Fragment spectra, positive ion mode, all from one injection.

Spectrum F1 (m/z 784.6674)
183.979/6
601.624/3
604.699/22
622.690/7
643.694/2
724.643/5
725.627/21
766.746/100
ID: Composition C46H90NO8+; not identified further. This scan alone may not settle the call. Much of the strong signal is not assigned to this ion. Elutes at 3679 s.

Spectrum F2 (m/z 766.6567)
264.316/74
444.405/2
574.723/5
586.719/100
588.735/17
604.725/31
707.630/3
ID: Composition C46H88NO7+; not identified further. This scan alone may not settle the call. Much of the strong signal is not assigned to this ion. Elutes at 3679 s.

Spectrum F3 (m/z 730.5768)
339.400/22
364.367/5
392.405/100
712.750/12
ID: Ion formula probably C41H81NO7P+. This scan alone may not settle the call. Much of the strong signal is not assigned to this ion. Elutes at 3681 s.

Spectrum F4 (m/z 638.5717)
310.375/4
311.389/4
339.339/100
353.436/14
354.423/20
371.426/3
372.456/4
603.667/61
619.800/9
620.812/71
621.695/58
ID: Ion formula probably C39H76NO5+. This scan alone may not settle the call. Much of the strong signal is not assigned to this ion. Elutes at 3693 s.

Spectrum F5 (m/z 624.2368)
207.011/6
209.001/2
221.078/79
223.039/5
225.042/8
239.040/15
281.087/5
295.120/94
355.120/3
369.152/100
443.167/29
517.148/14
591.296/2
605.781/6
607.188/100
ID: Likely siloxane background ion. This scan alone may not settle the call. Estimated probability 0.93. Elutes at 3698 s.

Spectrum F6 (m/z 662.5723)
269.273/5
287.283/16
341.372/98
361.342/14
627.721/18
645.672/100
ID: Composition C41H76NO5+; not identified further. This scan alone may not settle the call. Much of the strong signal is not assigned to this ion. Elutes at 3698 s.

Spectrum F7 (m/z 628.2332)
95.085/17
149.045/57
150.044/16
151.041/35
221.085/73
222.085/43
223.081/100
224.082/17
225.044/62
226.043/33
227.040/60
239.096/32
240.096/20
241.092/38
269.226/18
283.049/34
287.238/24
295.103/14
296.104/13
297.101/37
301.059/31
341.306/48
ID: Fragments with one fitting formula: 95.085 C7H11+. Elutes at 3702 s.

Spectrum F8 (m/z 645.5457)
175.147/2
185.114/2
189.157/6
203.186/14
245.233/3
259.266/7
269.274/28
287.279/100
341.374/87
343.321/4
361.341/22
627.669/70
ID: Composition C41H73O5+; not identified further. This scan alone may not settle the call. Much of the strong signal is not assigned to this ion. Elutes at 3703 s.

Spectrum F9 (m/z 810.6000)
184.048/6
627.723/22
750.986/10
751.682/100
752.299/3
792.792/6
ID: Ion formula probably C46H85NO8P+. Much of the strong signal is not assigned to this ion. Elutes at 3709 s.

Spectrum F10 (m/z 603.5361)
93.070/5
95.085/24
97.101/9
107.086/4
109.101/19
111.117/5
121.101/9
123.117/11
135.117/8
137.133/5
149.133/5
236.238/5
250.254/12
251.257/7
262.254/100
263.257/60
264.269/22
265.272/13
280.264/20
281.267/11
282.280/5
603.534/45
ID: Composition C39H71O4+; not identified further. This scan alone may not settle the call. Much of the strong signal is not assigned to this ion. Elutes at 3724 s.

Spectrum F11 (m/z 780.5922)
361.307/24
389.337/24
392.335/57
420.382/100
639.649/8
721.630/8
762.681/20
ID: Ion C45H83NO7P+, likely [M+H]+ of C45H82NO7P; structure open. Elutes at 3730 s.

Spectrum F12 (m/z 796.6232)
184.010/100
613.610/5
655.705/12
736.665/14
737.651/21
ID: Ion formula probably C46H87NO7P+. This scan alone may not settle the call. Much of the strong signal is not assigned to this ion. Elutes at 3735 s.

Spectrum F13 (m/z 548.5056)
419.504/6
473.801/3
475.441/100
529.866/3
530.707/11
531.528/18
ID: Ion formula probably C35H66NO3+. This scan alone may not settle the call. Elutes at 3738 s.

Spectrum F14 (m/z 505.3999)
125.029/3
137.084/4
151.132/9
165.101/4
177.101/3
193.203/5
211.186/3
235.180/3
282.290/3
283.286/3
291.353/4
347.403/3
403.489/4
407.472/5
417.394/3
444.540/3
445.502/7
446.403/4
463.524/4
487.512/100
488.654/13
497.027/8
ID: Ion formula probably C30H53N2O4+. This scan alone may not settle the call. Much of the strong signal is not assigned to this ion. Elutes at 3742 s.

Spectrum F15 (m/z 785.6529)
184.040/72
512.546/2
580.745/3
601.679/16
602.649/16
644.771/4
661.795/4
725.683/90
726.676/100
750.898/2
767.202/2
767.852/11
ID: Ion formula probably C45H90N2O6P+. Elutes at 3746 s.

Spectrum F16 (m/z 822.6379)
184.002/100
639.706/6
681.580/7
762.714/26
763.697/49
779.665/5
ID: A weak lead: PC 40:3, C48H90NO8P, [M+H-H2O]+. Estimated probability 0.63. Elutes at 3748 s.
Fragment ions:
  184.002: C3H7NO6P+

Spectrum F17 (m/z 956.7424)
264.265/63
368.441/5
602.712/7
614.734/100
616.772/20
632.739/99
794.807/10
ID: Ion formula probably C54H102NO12+. This scan alone may not settle the call. Elutes at 3751 s.

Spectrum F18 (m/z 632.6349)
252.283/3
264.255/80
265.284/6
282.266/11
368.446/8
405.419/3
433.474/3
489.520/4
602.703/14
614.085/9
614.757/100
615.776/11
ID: Composition C42H82NO2+; not identified further. This scan alone may not settle the call. Much of the strong signal is not assigned to this ion. Elutes at 3754 s.

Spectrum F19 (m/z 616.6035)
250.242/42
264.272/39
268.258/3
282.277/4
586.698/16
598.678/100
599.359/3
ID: Composition C41H78NO2+; not identified further. This scan alone may not settle the call. Much of the strong signal is not assigned to this ion. Elutes at 3772 s.

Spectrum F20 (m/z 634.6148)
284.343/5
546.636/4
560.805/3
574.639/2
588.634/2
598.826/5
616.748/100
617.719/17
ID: Likely inorganic or metal-containing ion. Estimated probability 0.65. Elutes at 3775 s.

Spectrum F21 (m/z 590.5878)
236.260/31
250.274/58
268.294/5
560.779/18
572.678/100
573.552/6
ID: Composition C39H76NO2+; not identified further. This scan alone may not settle the call. Much of the strong signal is not assigned to this ion. Elutes at 3783 s.

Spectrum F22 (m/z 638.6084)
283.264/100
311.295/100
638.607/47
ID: Ion formula probably C40H80NO4+. Estimated probability 0.85. Elutes at 3785 s.
Fragment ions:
  638.607: C40H80NO4+ precursor
  311.295: C20H39O2+
  283.264: C18H35O2+

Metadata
Species: Homo sapiens
Mass spectrometer: LTQ Orbitrap Velos
Study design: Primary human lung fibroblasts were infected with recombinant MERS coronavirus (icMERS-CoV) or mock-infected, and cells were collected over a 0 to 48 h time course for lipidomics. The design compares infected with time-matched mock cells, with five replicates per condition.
Run details: material: primary lung fibroblasts; time: 12 h; method: lipidomics LC-MS/MS, positive mode, HSS T3, LTQ Orbitrap Velos; treatment: icMERS-CoV infection
Data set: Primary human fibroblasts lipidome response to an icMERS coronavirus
